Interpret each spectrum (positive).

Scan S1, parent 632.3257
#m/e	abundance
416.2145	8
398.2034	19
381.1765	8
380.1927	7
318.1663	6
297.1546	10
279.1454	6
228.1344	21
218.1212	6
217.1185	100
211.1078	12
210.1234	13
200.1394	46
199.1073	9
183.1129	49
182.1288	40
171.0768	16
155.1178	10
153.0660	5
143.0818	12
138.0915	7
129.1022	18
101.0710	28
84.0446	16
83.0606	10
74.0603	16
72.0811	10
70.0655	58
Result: Likely formula C26H45N7O11 ([M+H]+, ion C26H46N7O11+). Estimated probability 0.86. Retention time: 38 s.
Annotated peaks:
  70.0655 C4H8N+
  72.0811 C4H10N+
  74.0603 C3H8NO+
  83.0606 C4H7N2+
  84.0446 C4H6NO+
  101.0710 C4H9N2O+
  129.1022 C6H13N2O+
  138.0915 C8H12NO+
  143.0818 C6H11N2O2+
  153.0660 C7H9N2O2+
  155.1178 C8H15N2O+
  171.0768 C7H11N2O3+
  182.1288 C9H16N3O+
  183.1129 C9H15N2O2+
  199.1073 C9H15N2O3+
  200.1394 C9H18N3O2+
  210.1234 C10H16N3O2+
  211.1078 C10H15N2O3+
  217.1185 C9H17N2O4+
  228.1344 C10H18N3O3+
  279.1454 C13H19N4O3+
Candidates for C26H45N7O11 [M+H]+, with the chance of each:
  15% CC(C)C(NC(=O)C(N)CCC(N)=O)C(=O)NC(CO)C(=O)NC(C(=O)N1CCCC1C(=O)NC(C(=O)O)C(C)O)C(C)O (in silico)
  85% something else

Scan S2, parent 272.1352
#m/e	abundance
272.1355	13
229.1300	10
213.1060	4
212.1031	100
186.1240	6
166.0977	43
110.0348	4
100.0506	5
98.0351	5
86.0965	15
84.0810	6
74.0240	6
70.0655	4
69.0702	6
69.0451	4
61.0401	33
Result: Likely formula C10H17N5O4 ([M+H]+, ion C10H18N5O4+). Likely class: Carboxylic acids and derivatives. Estimated probability 0.87. Retention time: 44 s.
Annotated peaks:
  69.0451 C3H5N2+
  69.0702 C5H9+
  70.0655 C4H8N+
  74.0240 C2H4NO2+
  84.0810 C5H10N+
  86.0965 C5H12N+
  98.0351 C3H4N3O+
  100.0506 C3H6N3O+
  110.0348 C4H4N3O+
  166.0977 C8H12N3O+
  186.1240 C8H16N3O2+ loss of C2H2N2O2
  212.1031 C9H14N3O3+ loss of CH4N2O
  229.1300 C9H17N4O3+ loss of HNCO
  272.1355 C10H18N5O4+ (precursor)

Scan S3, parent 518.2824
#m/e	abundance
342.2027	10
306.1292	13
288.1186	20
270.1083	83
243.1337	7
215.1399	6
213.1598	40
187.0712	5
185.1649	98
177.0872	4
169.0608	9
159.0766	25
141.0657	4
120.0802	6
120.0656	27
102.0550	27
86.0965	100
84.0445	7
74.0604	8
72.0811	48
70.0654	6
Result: Small ions: 169.0608 C7H9N2O3+, 159.0766 C6H11N2O3+, 120.0802 C8H10N+, 120.0656 C4H10NO3+, 102.0550 C4H8NO2+, 86.0965 C5H12N+, 84.0445 C4H6NO+, 74.0604 C3H8NO+, 72.0811 C4H10N+, 70.0654 C4H8N+. Ranked ion formulas (unconfirmed): C22H40N5O9+ (score 0.37, explains 100%). Retention time: 44 s.

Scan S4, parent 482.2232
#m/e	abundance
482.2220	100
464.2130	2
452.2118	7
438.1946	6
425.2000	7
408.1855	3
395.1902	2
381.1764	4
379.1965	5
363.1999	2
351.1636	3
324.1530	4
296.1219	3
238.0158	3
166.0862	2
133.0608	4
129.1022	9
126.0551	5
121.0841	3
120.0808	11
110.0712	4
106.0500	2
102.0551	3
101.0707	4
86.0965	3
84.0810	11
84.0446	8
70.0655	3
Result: Likely formula C19H33N5O8 ([M+Na]+, ion C19H33N5NaO8+). Another ion of the same compound would help confirm this. Estimated probability 0.87. Retention time: 31 s.
Annotated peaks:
  70.0655 C4H8N+
  84.0446 C4H6NO+
  84.0810 C5H10N+
  86.0965 C5H12N+
  101.0707 C4H9N2O+
  102.0551 C4H8NO2+
  106.0500 C3H8NO3+
  110.0712 C5H8N3+
  120.0808 C8H10N+
  126.0551 C6H8NO2+
  129.1022 C6H13N2O+
  133.0608 C4H9N2O3+
  166.0862 C9H12NO2+
  296.1219 C11H19N3NaO5+
  324.1530 C13H23N3NaO5+
  351.1636 C14H24N4NaO5+
  381.1764 C17H25N4O6+
  395.1902 C16H28N4NaO6+ loss of C3H5NO2
  408.1855 C16H27N5NaO6+ loss of C3H6O2
  425.2000 C17H30N4NaO7+ loss of C2H3NO
  438.1946 C17H29N5NaO7+ loss of C2H4O
  452.2118 C18H31N5NaO7+ loss of CH2O
  464.2130 C19H31N5NaO7+ loss of H2O
  482.2220 C19H33N5NaO8+ (precursor)

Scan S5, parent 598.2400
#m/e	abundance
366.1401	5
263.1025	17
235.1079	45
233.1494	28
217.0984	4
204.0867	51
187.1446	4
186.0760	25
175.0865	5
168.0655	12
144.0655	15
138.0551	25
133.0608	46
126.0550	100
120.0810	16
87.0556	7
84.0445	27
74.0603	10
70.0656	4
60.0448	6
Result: Small ions: 168.0655 C8H10NO3+, 144.0655 C6H10NO3+, 138.0551 C7H8NO2+, 126.0550 C6H8NO2+, 120.0810 C8H10N+, 87.0556 C3H7N2O+, 84.0445 C4H6NO+, 74.0603 C3H8NO+, 60.0448 C2H6NO+. Retention time: 35 s.

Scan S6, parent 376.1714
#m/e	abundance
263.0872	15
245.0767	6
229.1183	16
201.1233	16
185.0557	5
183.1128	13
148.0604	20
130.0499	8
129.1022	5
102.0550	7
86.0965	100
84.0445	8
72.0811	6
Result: Tentatively Ile-Asp-Glu, CCC(C)C(N)C(=O)NC(CC(=O)O)C(=O)NC(CCC(=O)O)C(=O)O or a related isomer (C15H25N3O8, [M+H]+). Likely class: Polypeptides. Estimated probability 0.52. Retention time: 27 s.
Annotated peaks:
  72.0811 C4H10N+
  84.0445 C4H6NO+
  86.0965 C5H12N+
  102.0550 C4H8NO2+
  129.1022 C6H13N2O+
  130.0499 C5H8NO3+
  148.0604 C5H10NO4+
  183.1128 C9H15N2O2+
  185.0557 C7H9N2O4+
  201.1233 C9H17N2O3+
  229.1183 C10H17N2O4+
  245.0767 C9H13N2O6+
  263.0872 C9H15N2O7+
Candidates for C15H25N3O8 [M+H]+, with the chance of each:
  38% Ile-Asp-Glu, CCC(C)C(N)C(=O)NC(CC(=O)O)C(=O)NC(CCC(=O)O)C(=O)O
  5% Leu-Asp-Glu, CC(C)CC(N)C(=O)NC(CC(=O)O)C(=O)NC(CCC(=O)O)C(=O)O
  57% something else

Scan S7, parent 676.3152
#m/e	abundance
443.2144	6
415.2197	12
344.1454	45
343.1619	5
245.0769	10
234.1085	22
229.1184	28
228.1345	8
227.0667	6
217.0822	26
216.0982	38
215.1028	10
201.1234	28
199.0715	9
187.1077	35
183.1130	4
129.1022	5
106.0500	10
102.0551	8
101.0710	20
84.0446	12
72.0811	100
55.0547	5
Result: Tentative composition C27H46N7O13+. Estimated probability 0.52. Retention time: 30 s.
Annotated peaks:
  55.0547 C4H7+
  72.0811 C4H10N+
  84.0446 C4H6NO+
  101.0710 C4H9N2O+
  102.0551 C4H8NO2+
  106.0500 C3H8NO3+
  129.1022 C6H13N2O+
  183.1130 C9H15N2O2+
  187.1077 C8H15N2O3+
  199.0715 C8H11N2O4+
  201.1234 C9H17N2O3+
  215.1028 C9H15N2O4+
  216.0982 C8H14N3O4+
  217.0822 C8H13N2O5+
  228.1345 C10H18N3O3+
  229.1184 C10H17N2O4+
  234.1085 C8H16N3O5+
  245.0769 C9H13N2O6+
  343.1619 C14H23N4O6+
  415.2197 C18H31N4O7+
  443.2144 C19H31N4O8+

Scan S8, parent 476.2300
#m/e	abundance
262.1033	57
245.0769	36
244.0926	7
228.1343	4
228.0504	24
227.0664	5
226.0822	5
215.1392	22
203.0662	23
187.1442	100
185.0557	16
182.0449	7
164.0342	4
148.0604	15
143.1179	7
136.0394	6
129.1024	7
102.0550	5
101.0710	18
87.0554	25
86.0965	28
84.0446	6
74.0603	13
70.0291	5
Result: Small ions: 143.1179 C7H15N2O+, 129.1024 C6H13N2O+, 102.0550 C4H8NO2+, 101.0710 C4H9N2O+, 87.0554 C3H7N2O+, 86.0965 C5H12N+, 84.0446 C4H6NO+, 74.0603 C3H8NO+, 70.0291 C3H4NO+. Retention time: 30 s.

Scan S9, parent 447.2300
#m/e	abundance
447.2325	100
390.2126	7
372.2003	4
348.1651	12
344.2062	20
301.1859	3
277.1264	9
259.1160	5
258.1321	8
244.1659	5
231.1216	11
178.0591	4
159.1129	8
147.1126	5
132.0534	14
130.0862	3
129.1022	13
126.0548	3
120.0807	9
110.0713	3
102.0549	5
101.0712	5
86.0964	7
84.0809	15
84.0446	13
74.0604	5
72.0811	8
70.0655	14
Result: Small ions: 159.1129 C7H15N2O2+, 147.1126 C6H15N2O2+, 130.0862 C6H12NO2+, 129.1022 C6H13N2O+, 126.0548 C6H8NO2+, 120.0807 C8H10N+, 110.0713 C5H8N3+, 102.0549 C4H8NO2+, 101.0712 C4H9N2O+, 86.0964 C5H12N+, 84.0809 C5H10N+, 84.0446 C4H6NO+, 74.0604 C3H8NO+, 72.0811 C4H10N+, 70.0655 C4H8N+. Retention time: 34 s.

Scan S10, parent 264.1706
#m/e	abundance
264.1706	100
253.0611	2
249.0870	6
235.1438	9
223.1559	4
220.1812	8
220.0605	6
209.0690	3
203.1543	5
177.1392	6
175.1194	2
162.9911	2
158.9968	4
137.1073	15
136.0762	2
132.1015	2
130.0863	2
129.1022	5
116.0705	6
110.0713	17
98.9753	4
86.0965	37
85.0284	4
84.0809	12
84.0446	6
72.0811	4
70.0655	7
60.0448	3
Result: Tentative composition C14H22N3O2+. Another ion of the same compound would help confirm this. Estimated probability 0.55. Retention time: 42 s.
Annotated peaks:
  60.0448 C2H6NO+
  70.0655 C4H8N+
  72.0811 C4H10N+
  84.0446 C4H6NO+
  84.0809 C5H10N+
  85.0284 C4H5O2+
  86.0965 C5H12N+
  110.0713 C5H8N3+
  116.0705 C5H10NO2+
  129.1022 C6H13N2O+
  130.0863 C6H12NO2+
  132.1015 C6H14NO2+
  136.0762 C8H10NO+
  137.1073 C8H13N2+
  177.1392 C11H17N2+ loss of C3H5NO2
  203.1543 C13H19N2+ loss of CH3NO2
  220.1812 C13H22N3+ loss of CO2
  223.1559 C13H21NO2+•
  235.1438 C13H19N2O2+ loss of CH3N
  264.1706 C14H22N3O2+ (precursor)

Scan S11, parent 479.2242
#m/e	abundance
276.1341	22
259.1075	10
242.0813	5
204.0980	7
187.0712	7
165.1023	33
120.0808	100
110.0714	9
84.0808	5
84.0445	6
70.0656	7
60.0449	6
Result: Likely formula C21H30N6O7 ([M+H]+, ion C21H31N6O7+). Likely class: Polypeptides. Estimated probability 0.74. Retention time: 32 s.
Annotated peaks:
  60.0449 C2H6NO+
  70.0656 C4H8N+
  84.0445 C4H6NO+
  84.0808 C5H10N+
  110.0714 C5H8N3+
  120.0808 C8H10N+
  165.1023 C9H13N2O+
  187.0712 C7H11N2O4+
  204.0980 C7H14N3O4+
  242.0813 C14H12NO3+
  259.1075 C14H15N2O3+
  276.1341 C14H18N3O3+

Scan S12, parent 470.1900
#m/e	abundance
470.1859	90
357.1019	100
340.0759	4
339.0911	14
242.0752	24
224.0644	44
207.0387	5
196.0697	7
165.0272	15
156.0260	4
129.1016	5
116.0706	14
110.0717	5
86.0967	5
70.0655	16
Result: Small ions: 116.0706 C5H10NO2+, 70.0655 C4H8N+. Retention time: 43 s.

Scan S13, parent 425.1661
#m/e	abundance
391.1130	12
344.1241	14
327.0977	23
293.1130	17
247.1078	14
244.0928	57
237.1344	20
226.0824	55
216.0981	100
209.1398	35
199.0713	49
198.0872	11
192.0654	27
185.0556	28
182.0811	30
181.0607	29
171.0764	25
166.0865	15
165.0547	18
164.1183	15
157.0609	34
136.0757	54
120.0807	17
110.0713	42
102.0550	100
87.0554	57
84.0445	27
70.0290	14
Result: [M+H]+ of C18H24N4O8; probably Asn-Glu-Tyr, NC(=O)CC(N)C(=O)NC(CCC(=O)O)C(=O)NC(Cc1ccc(O)cc1)C(=O)O or a near isomer. Estimated probability 0.79. Retention time: 30 s.
Annotated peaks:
  70.0290 C3H4NO+
  84.0445 C4H6NO+
  87.0554 C3H7N2O+
  102.0550 C4H8NO2+
  110.0713 C5H8N3+
  120.0807 C8H10N+
  136.0757 C8H10NO+
  157.0609 C6H9N2O3+
  164.1183 C9H14N3+
  165.0547 C9H9O3+
  166.0865 C9H12NO2+
  171.0764 C7H11N2O3+
  181.0607 C8H9N2O3+
  182.0811 C9H12NO3+
  185.0556 C7H9N2O4+
  192.0654 C10H10NO3+
  198.0872 C8H12N3O3+
  199.0713 C8H11N2O4+
  209.1398 C10H17N4O+
  216.0981 C8H14N3O4+
  226.0824 C9H12N3O4+
  237.1344 C11H17N4O2+
  244.0928 C9H14N3O5+
  247.1078 C13H15N2O3+
  293.1130 C14H17N2O5+
  327.0977 C17H15N2O5+ loss of CH10N2O3
  344.1241 C17H18N3O5+ loss of CH7NO3
Candidates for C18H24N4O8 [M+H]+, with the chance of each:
  79% Asn-Glu-Tyr, NC(=O)CC(N)C(=O)NC(CCC(=O)O)C(=O)NC(Cc1ccc(O)cc1)C(=O)O
  21% something else

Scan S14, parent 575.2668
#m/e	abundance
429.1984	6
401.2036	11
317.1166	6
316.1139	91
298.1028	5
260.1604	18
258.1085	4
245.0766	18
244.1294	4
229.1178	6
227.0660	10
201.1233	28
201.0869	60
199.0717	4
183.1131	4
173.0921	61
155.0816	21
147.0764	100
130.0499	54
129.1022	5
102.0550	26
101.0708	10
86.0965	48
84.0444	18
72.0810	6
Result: Tentative composition C23H39N6O11+. Estimated probability 0.56. Retention time: 35 s.
Annotated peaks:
  72.0810 C4H10N+
  84.0444 C4H6NO+
  86.0965 C5H12N+
  101.0708 C4H9N2O+
  102.0550 C4H8NO2+
  129.1022 C6H13N2O+
  130.0499 C5H8NO3+
  147.0764 C5H11N2O3+
  155.0816 C7H11N2O2+
  173.0921 C7H13N2O3+
  183.1131 C9H15N2O2+
  201.0869 C8H13N2O4+
  201.1233 C9H17N2O3+
  227.0660 C9H11N2O5+
  229.1178 C10H17N2O4+
  244.1294 C10H18N3O4+
  245.0766 C9H13N2O6+
  258.1085 C10H16N3O5+
  260.1604 C11H22N3O4+
  298.1028 C12H16N3O6+
  316.1139 C12H18N3O7+
  401.2036 C17H29N4O7+
  429.1984 C18H29N4O8+

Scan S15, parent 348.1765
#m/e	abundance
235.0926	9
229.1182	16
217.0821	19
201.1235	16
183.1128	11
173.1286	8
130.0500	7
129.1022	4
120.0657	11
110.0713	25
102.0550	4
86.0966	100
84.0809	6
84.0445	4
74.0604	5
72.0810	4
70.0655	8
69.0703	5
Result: Tentatively Ile-Asp-Thr, CCC(C)C(N)C(=O)NC(CC(=O)O)C(=O)NC(C(=O)O)C(C)O or a related isomer (C14H25N3O7, [M+H]+). Likely class: Polypeptides. Estimated probability 0.52. Retention time: 29 s.
Annotated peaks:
  69.0703 C5H9+
  70.0655 C4H8N+
  72.0810 C4H10N+
  74.0604 C3H8NO+
  84.0445 C4H6NO+
  84.0809 C5H10N+
  86.0966 C5H12N+
  102.0550 C4H8NO2+
  110.0713 C5H8N3+
  120.0657 C4H10NO3+
  129.1022 C6H13N2O+
  130.0500 C5H8NO3+
  173.1286 C8H17N2O2+
  183.1128 C9H15N2O2+
  201.1235 C9H17N2O3+
  217.0821 C8H13N2O5+
  229.1182 C10H17N2O4+
  235.0926 C8H15N2O6+
Candidates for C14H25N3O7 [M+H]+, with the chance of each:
  35% Ile-Asp-Thr, CCC(C)C(N)C(=O)NC(CC(=O)O)C(=O)NC(C(=O)O)C(C)O
  5% Leu-Asp-Thr, CC(C)CC(N)C(=O)NC(CC(=O)O)C(=O)NC(C(=O)O)C(C)O
  60% something else

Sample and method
Sample origin: Mus musculus
MS platform: Q Exactive
Health: healthy
Treatment: control (no sleep deprivation)
Strain: C57BL/6N
Method: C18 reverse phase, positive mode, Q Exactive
Material: serum
Extract: methanol-water (4:1)
Title: ONR Primary - plasma
Keywords: sleep, GNPS, plasma, metabolomics
Accession: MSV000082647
